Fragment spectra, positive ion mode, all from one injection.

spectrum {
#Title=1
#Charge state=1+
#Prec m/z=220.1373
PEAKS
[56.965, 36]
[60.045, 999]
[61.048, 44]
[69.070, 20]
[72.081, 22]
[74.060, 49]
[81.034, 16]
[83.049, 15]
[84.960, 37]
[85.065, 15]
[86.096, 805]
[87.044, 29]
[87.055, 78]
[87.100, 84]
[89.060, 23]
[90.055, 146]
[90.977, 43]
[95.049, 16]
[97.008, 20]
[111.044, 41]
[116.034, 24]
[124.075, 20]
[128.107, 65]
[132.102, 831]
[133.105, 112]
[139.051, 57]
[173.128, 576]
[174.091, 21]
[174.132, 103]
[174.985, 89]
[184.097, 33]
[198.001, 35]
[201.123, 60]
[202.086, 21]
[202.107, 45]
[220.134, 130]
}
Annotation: [M+H]+ of C9H18N2O4; a weak lead is Serylleucine, CC(C)CC(NC(=O)C(N)CO)C(=O)O or something close to it. Class: Carboxylic acids and derivatives. The selected precursor is its M+1 isotope peak. (p = 0.59). RT 0.6 min.

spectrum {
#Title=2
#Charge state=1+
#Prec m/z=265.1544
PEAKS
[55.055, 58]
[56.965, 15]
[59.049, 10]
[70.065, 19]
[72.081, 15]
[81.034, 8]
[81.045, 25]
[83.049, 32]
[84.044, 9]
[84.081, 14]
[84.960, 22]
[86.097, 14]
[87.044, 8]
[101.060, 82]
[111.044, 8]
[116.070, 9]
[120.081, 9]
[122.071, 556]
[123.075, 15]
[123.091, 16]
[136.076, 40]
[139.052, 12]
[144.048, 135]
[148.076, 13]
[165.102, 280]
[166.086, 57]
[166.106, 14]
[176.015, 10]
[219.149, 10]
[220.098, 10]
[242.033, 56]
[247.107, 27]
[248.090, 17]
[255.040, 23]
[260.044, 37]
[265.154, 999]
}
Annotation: Ion formula probably C14H21N2O3+. A better scan would help confirm this. RT 0.6 min.

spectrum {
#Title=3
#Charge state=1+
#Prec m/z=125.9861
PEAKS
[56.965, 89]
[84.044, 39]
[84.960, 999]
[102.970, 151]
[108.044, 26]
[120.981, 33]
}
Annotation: Probably not a sample metabolite as such: calcium adduct ion, CaC3H4NO2+. (p = 0.65). RT 0.6 min.

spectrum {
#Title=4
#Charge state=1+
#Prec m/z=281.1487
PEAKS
[55.055, 45] = C4H7+
[70.065, 22]
[72.081, 296] = C4H10N+
[81.034, 23]
[83.049, 14]
[84.081, 14]
[84.960, 24]
[86.096, 13]
[87.044, 22]
[89.060, 25]
[91.054, 36]
[101.060, 82] = C5H9O2+
[116.070, 27]
[118.086, 81] = C5H12NO2+
[119.049, 55] = C8H7O+
[120.081, 65] = C8H10N+
[121.065, 26]
[123.044, 35]
[123.079, 33]
[133.086, 21]
[136.076, 999] = C8H10NO+
[137.079, 49]
[162.041, 14]
[163.086, 18]
[165.054, 40]
[181.097, 29]
[182.081, 45] = C9H12NO3+ loss of C5H9NO
[182.117, 25]
[234.951, 58]
[235.144, 26]
[239.149, 15]
[257.967, 40]
[258.067, 14]
[264.121, 18]
[271.012, 13]
[281.150, 198] = C14H21N2O4+ (precursor)
}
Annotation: [M+H]+ of C14H20N2O4; a weak lead is Val-Tyr, CC(C)C(N)C(=O)NC(Cc1ccc(O)cc1)C(=O)O or something close to it. Class: Carboxylic acids and derivatives. (p = 0.67). RT 0.6 min.
Possible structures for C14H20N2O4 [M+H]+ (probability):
  Val-Tyr, CC(C)C(N)C(=O)NC(Cc1ccc(O)cc1)C(=O)O 0.22
  Tyrosyl-Valine, CC(C)C(NC(=O)C(N)Cc1ccc(O)cc1)C(=O)O 0.05
  none of these 0.73

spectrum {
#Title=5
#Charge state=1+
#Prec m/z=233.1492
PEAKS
[56.050, 81] = C3H6N+
[58.066, 32]
[74.060, 999] = C3H8NO+
[75.064, 14]
[84.044, 33]
[84.960, 28]
[86.096, 240] = C5H12N+
[90.055, 15]
[100.076, 20]
[101.071, 52] = C4H9N2O+
[132.102, 300] = C6H14NO2+
[139.051, 14]
[142.122, 18]
[143.118, 17]
[146.027, 48]
[158.928, 10]
[169.133, 26]
[176.938, 12]
[187.144, 214] = C9H19N2O2+ loss of CH2O2
[188.148, 11]
[192.032, 28]
[204.933, 13]
[215.089, 19]
[215.139, 49] = C10H19N2O3+ loss of H2O
[233.149, 114] = C10H21N2O4+ (precursor)
}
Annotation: C10H21N2O4+; most likely C10H20N2O4 as [M+H]+. No structure assigned. Class: Carboxylic acids and derivatives. (p = 0.98). RT 0.6 min.
Possible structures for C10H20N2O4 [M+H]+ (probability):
  Threonylleucine, CC(C)CC(NC(=O)C(N)C(C)O)C(=O)O 0.30
  Thr-Ile, CCC(C)C(NC(=O)C(N)C(C)O)C(=O)O 0.10
  none of these 0.60

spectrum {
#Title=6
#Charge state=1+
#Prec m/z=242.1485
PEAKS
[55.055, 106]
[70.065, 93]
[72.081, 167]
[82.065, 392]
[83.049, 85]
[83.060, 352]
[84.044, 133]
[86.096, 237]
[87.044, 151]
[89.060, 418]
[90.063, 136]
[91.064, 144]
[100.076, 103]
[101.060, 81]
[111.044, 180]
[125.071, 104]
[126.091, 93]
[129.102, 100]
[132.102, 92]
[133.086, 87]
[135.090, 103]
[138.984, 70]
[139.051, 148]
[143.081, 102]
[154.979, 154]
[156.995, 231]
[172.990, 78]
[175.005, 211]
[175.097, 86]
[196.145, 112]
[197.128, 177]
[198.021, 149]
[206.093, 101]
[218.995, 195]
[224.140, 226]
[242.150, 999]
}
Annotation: Precursor loses CH3NO to 197.128. Fragments with one fitting formula: 143.081 C6H11N2O2+, 100.076 C5H10NO+, 89.060 C4H9O2+, 87.044 C4H7O2+, 86.096 C5H12N+, 84.044 C4H6NO+, 83.060 C4H7N2+, 83.049 C5H7O+, 82.065 C5H8N+, 72.081 C4H10N+, 70.065 C4H8N+, 55.055 C4H7+. Tentative formulas, best first: C11H20N3O3+, score 0.47. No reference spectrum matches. RT 0.6 min.

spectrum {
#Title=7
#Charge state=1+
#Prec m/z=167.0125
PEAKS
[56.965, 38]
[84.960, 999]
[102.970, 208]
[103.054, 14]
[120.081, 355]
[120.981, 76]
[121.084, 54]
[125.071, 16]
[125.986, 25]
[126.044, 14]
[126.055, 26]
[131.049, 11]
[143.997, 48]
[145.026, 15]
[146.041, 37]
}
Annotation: Probably not a sample metabolite as such: calcium adduct ion, CaC5H7N2O2+. (p = 0.86). RT 0.6 min.

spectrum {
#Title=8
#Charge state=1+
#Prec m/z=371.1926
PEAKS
[68.050, 22] = C4H6N+
[70.065, 62] = C4H8N+
[72.081, 19]
[81.034, 34] = C5H5O+
[84.081, 50] = C5H10N+
[86.060, 22] = C4H8NO+
[86.097, 34] = C5H12N+
[87.044, 50] = C4H7O2+
[89.060, 493] = C4H9O2+
[98.060, 19]
[100.076, 21] = C5H10NO+
[101.060, 36] = C5H9O2+
[112.076, 24] = C6H10NO+
[116.071, 24] = C5H10NO2+
[130.086, 71] = C6H12NO2+
[132.102, 20] = C6H14NO2+
[133.086, 234]
[146.093, 47] = C5H12N3O2+
[177.112, 55] = C8H17O4+
[180.102, 21] = C10H14NO2+
[187.109, 25] = C8H15N2O3+
[200.103, 93] = C8H14N3O3+
[206.093, 24] = C10H12N3O2+
[239.149, 50]
[242.113, 109] = C10H16N3O4+
[250.117, 38] = C12H16N3O3+
[253.122, 22]
[254.113, 28] = C11H16N3O4+
[257.045, 23]
[268.129, 67] = C12H18N3O4+
[281.149, 23] = C14H21N2O4+ loss of C2H6N2O2
[311.160, 38] = C15H23N2O5+ loss of CH4N2O
[335.170, 23] = C16H23N4O4+ loss of 2 H2O
[353.182, 371] = C16H25N4O5+ loss of H2O
[354.186, 36]
[371.191, 999] = C16H27N4O6+ (precursor)
}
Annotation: C16H27N4O6+; most likely C16H26N4O6 as [M+H]+. No structure assigned. Class: Polypeptides. A better scan would help confirm this. (p = 0.86). RT 0.6 min.

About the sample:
Organism: Homo sapiens
Instrument: Q Exactive
Study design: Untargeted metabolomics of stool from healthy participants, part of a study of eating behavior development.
Clinical group: healthy
Material: stool
Extract: ethanol-water (9:1)
Method: C18 RP-UHPLC, Q Exactive, positive mode
Data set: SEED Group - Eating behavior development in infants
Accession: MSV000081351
